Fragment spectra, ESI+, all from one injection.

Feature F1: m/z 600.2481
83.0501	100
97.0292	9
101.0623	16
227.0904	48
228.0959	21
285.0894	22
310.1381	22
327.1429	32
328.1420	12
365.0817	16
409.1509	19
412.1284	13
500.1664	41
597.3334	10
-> Fragments with one fitting formula: 97.0292 C5H5O2+, 83.0501 C5H7O+. Observed at 390 s.

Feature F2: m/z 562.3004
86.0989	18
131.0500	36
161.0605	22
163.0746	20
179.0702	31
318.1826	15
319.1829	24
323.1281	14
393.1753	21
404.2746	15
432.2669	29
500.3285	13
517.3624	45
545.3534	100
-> Composition C30H44NO9+; not identified further. Observed at 401 s.

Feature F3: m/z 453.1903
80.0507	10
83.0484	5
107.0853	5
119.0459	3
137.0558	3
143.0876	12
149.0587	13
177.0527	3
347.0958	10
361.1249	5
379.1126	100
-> Composition C26H29O7+; not identified further. This scan alone may not settle the call. Some main peaks are unassigned, so the spectrum may be mixed. Observed at 393 s.

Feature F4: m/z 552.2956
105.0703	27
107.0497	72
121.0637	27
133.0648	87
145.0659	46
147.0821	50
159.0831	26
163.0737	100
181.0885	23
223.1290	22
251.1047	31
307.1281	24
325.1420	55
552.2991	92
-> Ion formula probably C32H42NO7+. This scan alone may not settle the call. Observed at 390 s.
Peak formulas, by exact mass: 552.2991 = C32H42NO7+ precursor | 325.1420 = C20H21O4+ | 181.0885 = C13H11N+• | 145.0659 = C10H9O+ | 133.0648 = C9H9O+ | 107.0497 = C7H7O+ | 105.0703 = C8H9+

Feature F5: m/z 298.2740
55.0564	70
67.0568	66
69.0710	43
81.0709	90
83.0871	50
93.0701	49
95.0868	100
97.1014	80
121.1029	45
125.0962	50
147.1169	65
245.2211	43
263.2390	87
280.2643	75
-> C18H36NO2+; most likely C18H35NO2 as [M+H]+. No structure assigned. Observed at 399 s.
Peak formulas, by exact mass: 280.2643 = C18H34NO+ | 263.2390 = C18H31O+ | 147.1169 = C11H15+ | 125.0962 = C8H13O+ | 97.1014 = C7H13+ | 93.0701 = C7H9+ | 81.0709 = C6H9+ | 69.0710 = C5H9+

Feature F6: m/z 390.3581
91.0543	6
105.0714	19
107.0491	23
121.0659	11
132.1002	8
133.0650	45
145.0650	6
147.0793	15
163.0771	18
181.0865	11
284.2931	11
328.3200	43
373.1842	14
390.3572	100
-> Ion formula probably C22H48NO4+. Observed at 392 s.

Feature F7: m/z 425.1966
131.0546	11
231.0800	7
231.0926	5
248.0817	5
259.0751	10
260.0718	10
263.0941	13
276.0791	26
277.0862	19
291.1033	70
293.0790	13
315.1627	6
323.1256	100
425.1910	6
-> Composition C25H29O6+; not identified further. This scan alone may not settle the call. Observed at 398 s.

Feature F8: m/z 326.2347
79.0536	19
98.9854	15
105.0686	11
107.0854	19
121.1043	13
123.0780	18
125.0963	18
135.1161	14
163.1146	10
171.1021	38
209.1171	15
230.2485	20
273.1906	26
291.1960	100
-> Ion formula probably C18H32NO4+. This scan alone may not settle the call. Observed at 391 s.
Peak formulas, by exact mass: 291.1960 = C18H27O3+ | 209.1171 = C12H17O3+ | 171.1021 = C9H15O3+ | 135.1161 = C10H15+ | 125.0963 = C8H13O+ | 107.0854 = C8H11+ | 79.0536 = C6H7+

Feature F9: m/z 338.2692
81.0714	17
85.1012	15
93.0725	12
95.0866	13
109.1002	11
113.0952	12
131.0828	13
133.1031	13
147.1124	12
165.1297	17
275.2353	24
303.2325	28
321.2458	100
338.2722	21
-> Composition C20H36NO3+; not identified further. This scan alone may not settle the call. Observed at 403 s.

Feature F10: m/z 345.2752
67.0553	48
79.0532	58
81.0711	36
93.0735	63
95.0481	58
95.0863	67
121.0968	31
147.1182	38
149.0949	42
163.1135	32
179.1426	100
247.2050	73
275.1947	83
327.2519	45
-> Fragments with one fitting formula: 121.0968 C4H13N2O2+, 95.0863 C7H11+, 81.0711 C6H9+, 67.0553 C5H7+. Observed at 392 s.

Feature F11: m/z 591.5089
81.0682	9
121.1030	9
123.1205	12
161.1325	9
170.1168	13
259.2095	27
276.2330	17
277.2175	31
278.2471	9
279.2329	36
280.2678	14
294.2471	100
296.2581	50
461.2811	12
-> Ion formula probably C36H67N2O4+. Another ion of the same compound would help confirm this. Some main peaks are unassigned, so the spectrum may be mixed. Observed at 402 s.

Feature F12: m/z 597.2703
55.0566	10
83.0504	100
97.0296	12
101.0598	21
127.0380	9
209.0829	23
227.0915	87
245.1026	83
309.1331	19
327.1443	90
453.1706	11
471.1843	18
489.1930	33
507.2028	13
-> Fragments with one fitting formula: 97.0296 C5H5O2+, 83.0504 C5H7O+. Observed at 390 s.

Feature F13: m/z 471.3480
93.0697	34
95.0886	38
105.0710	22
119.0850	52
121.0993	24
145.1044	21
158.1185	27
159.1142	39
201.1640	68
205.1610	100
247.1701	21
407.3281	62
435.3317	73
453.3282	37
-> Composition C30H47O4+; not identified further. Observed at 401 s.

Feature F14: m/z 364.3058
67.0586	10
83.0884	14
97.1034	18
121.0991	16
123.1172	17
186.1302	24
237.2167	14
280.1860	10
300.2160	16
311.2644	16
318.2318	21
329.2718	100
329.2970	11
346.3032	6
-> Ion formula probably C19H42NO5+. Observed at 396 s.

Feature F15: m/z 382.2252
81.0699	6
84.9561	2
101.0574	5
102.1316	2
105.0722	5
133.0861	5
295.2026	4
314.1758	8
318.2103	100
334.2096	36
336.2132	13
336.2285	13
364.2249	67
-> Mass differences fit CH2O2 + H2O to 318.2103. Fragments with one fitting formula: 81.0699 C6H9+. Observed at 401 s.

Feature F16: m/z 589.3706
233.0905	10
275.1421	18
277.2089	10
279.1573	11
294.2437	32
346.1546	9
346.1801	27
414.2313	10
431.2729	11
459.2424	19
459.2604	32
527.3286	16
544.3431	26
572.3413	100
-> Ion formula probably C30H49N6O6+. Observed at 394 s.
Peak formulas, by exact mass: 572.3413 = C30H46N5O6+ | 459.2604 = C24H35N4O5+ | 431.2729 = C28H35N2O2+ | 414.2313 = C27H30N2O2+• | 346.1801 = C20H26O5+• | 294.2437 = C18H32NO2+

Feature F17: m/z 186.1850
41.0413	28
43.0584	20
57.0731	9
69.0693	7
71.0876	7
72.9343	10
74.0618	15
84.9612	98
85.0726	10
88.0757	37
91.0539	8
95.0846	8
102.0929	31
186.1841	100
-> Ion formula probably C11H24NO+. This scan alone may not settle the call. Some main peaks are unassigned, so the spectrum may be mixed. Observed at 396 s.

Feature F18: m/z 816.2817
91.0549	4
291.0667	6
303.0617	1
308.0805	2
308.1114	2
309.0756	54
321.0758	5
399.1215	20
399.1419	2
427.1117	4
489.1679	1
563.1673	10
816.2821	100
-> Tentatively O=C(Cc1ccccc1)Oc1c(OC(=O)Cc2ccccc2)c(-c2ccc(O)cc2)c(OC(=O)Cc2ccccc2)c(OC(=O)Cc2ccccc2)c1-c1ccc(O)cc1 (C50H38O10, [M+NH4]+). Observed at 406 s.
Peak formulas, by exact mass: 816.2821 = C50H42NO10+ precursor | 399.1215 = C25H19O5+ | 321.0758 = C19H13O5+ | 309.0756 = C18H13O5+ | 291.0667 = C18H11O4+ | 91.0549 = C7H7+
Chance of each structure for C50H38O10 [M+NH4]+: O=C(Cc1ccccc1)Oc1c(OC(=O)Cc2ccccc2)c(-c2ccc(O)cc2)c(OC(=O)Cc2ccccc2)c(OC(=O)Cc2ccccc2)c1-c1ccc(O)cc1 51% | none of these 49%

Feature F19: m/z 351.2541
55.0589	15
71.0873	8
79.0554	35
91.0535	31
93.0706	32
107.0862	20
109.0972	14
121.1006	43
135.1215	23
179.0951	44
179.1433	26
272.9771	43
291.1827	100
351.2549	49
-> Ion formula probably C21H35O4+. The call may need more than this one scan. Some main peaks are unassigned, so the spectrum may be mixed. Observed at 403 s.

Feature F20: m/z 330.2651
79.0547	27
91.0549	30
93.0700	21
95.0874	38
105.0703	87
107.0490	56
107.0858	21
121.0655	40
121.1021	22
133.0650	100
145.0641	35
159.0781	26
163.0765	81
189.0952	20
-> Ion formula probably C18H36NO4+. Observed at 391 s.
Peak formulas, by exact mass: 163.0765 = C10H11O2+ | 145.0641 = C10H9O+ | 133.0650 = C9H9O+ | 121.1021 = C9H13+ | 121.0655 = C8H9O+ | 107.0858 = C8H11+ | 107.0490 = C7H7O+ | 105.0703 = C8H9+ | 93.0700 = C7H9+ | 91.0549 = C7H7+ | 79.0547 = C6H7+

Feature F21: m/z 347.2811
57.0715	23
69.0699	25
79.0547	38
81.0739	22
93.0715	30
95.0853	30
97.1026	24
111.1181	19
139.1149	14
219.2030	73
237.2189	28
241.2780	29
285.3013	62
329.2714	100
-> Ion formula probably C19H39O5+. Another ion of the same compound would help confirm this. Observed at 396 s.

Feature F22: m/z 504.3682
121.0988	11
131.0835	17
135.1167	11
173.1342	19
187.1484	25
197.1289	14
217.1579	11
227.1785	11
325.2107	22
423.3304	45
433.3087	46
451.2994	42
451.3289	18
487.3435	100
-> Ion formula probably C30H50NO5+. Observed at 398 s.
Peak formulas, by exact mass: 487.3435 = C30H47O5+ | 451.3289 = C26H45NO5+• | 433.3087 = C30H41O2+ | 227.1785 = C17H23+ | 217.1579 = C15H21O+ | 187.1484 = C14H19+ | 135.1167 = C10H15+
Chance of each structure for C30H46O5 [M+NH4]+: 21-Hydroxygypsogenin, CC1(C)CC2C3=CCC4C5(C)CCC(O)C(C)(C=O)C5CCC4(C)C3(C)CCC2(C(=O)O)CC1O 9% | Bassic acid, CC1(C)CCC2(C(=O)O)CCC3(C)C(=CCC4C5(C)CC(O)C(O)C(C)(CO)C5=CCC43C)C2C1 4% | none of these 87%

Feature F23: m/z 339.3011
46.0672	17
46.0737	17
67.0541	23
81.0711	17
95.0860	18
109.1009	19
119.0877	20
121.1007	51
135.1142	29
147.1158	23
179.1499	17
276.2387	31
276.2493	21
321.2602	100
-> Fragments with one fitting formula: 121.1007 C9H13+, 109.1009 C8H13+, 95.0860 C7H11+, 81.0711 C6H9+, 67.0541 C5H7+. Observed at 394 s.

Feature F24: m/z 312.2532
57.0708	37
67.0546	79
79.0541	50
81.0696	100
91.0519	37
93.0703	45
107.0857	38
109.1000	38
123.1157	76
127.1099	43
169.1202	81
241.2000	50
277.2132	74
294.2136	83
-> Composition C18H34NO3+; not identified further. Observed at 395 s.

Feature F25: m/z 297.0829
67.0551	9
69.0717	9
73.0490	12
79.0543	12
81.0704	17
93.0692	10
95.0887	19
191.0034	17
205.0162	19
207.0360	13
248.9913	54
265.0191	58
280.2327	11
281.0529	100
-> Reads as siloxane background ion. Observed at 396 s.

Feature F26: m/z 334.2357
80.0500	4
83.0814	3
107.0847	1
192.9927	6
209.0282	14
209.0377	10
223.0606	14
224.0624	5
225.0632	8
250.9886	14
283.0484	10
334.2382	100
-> Composition C18H33NNaO3+; not identified further. Another ion of the same compound would help confirm this. Observed at 396 s.

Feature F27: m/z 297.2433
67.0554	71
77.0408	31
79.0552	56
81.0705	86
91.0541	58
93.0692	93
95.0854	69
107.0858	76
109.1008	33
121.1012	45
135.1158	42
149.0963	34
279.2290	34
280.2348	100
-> Composition C18H33O3+; not identified further. Observed at 404 s.
Peak formulas, by exact mass: 149.0963 = C10H13O+ | 121.1012 = C9H13+ | 109.1008 = C8H13+ | 107.0858 = C8H11+ | 95.0854 = C7H11+ | 93.0692 = C7H9+ | 91.0541 = C7H7+ | 81.0705 = C6H9+ | 79.0552 = C6H7+ | 67.0554 = C5H7+

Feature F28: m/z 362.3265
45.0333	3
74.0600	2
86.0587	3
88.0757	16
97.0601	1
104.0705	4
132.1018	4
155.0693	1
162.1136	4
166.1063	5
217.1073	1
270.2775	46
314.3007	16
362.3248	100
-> Composition C20H44NO4+; not identified further. This scan alone may not settle the call. Observed at 399 s.

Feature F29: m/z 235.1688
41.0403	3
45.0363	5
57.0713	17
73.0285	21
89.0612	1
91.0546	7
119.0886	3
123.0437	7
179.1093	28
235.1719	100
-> Fragments with one fitting formula: 91.0546 C7H7+, 73.0285 C3H5O2+. Observed at 401 s.

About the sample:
Source given for the study: unidentified soil organisms
Instrument: TripleTOF 5600
Sample: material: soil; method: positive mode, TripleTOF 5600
Data set: Nitrogen deposition soil samples
MassIVE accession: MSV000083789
